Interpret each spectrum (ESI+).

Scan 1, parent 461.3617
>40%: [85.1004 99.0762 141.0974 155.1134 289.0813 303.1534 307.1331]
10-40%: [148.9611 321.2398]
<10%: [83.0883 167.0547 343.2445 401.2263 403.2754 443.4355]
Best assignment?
Ion formula probably C29H49O4+. This scan alone may not settle the call. Some main peaks are unassigned, so the spectrum may be mixed. RT = 1978 s

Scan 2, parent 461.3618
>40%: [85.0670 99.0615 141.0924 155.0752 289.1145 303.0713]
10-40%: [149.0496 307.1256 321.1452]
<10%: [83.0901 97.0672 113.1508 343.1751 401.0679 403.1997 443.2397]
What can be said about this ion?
Ion formula probably C29H49O4+. This ion alone may not settle the call. Some main peaks are unassigned, so the spectrum may be mixed. RT = 1988 s

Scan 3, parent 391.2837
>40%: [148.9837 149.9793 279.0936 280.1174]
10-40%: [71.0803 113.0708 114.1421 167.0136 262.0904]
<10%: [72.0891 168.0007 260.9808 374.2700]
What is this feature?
Ion formula probably C24H39O4+. This scan alone may not settle the call. Some main peaks are unassigned, so the spectrum may be mixed. RT = 1994 s

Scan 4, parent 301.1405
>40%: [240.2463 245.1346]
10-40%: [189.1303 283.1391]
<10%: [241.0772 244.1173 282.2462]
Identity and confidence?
The ion is C16H22NaO4+. This scan alone may not settle the call. RT = 1999 s

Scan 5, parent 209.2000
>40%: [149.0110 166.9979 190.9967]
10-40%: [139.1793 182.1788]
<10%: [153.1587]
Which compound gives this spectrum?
Ion formula probably C13H25N2+. This scan alone may not settle the call. Some main peaks are unassigned, so the spectrum may be mixed. RT = 2001 s

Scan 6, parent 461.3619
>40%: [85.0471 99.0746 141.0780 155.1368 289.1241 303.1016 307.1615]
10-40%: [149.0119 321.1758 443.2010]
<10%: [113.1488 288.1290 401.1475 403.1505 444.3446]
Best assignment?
Ion formula probably C29H49O4+. This ion alone may not settle the call. Some main peaks are unassigned, so the spectrum may be mixed. RT = 2008 s

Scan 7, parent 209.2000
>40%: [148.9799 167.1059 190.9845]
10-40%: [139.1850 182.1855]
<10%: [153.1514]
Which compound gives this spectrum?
Ion formula probably C13H25N2+. This scan alone may not settle the call. Some main peaks are unassigned, so the spectrum may be mixed. RT = 2010 s

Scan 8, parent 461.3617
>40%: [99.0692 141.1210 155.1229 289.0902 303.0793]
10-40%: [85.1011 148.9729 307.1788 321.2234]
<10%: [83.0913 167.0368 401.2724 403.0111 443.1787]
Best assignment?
Ion formula probably C29H49O4+. This ion alone may not settle the call. Some main peaks are unassigned, so the spectrum may be mixed. RT = 2017 s

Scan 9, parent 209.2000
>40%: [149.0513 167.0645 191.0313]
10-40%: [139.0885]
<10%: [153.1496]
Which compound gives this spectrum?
Reads as siloxane background ion. This scan alone may not settle the call. RT = 2020 s

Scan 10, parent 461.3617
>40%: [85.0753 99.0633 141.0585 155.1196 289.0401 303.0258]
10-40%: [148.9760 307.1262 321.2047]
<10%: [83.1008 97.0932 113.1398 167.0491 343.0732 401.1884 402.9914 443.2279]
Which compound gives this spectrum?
Ion formula probably C29H49O4+. This ion alone may not settle the call. Some main peaks are unassigned, so the spectrum may be mixed. RT = 2027 s

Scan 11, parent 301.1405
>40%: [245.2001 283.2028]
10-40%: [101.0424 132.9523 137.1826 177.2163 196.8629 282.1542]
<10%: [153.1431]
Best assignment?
The ion is C16H22NaO4+. This ion alone may not settle the call. RT = 2029 s

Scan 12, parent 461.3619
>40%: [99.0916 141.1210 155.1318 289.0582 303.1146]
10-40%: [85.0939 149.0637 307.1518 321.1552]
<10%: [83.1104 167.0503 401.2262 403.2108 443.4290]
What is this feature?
Ion formula probably C29H49O4+. This ion alone may not settle the call. Some main peaks are unassigned, so the spectrum may be mixed. RT = 2037 s

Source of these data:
MS platform: LTQ Velos ETD
Sample: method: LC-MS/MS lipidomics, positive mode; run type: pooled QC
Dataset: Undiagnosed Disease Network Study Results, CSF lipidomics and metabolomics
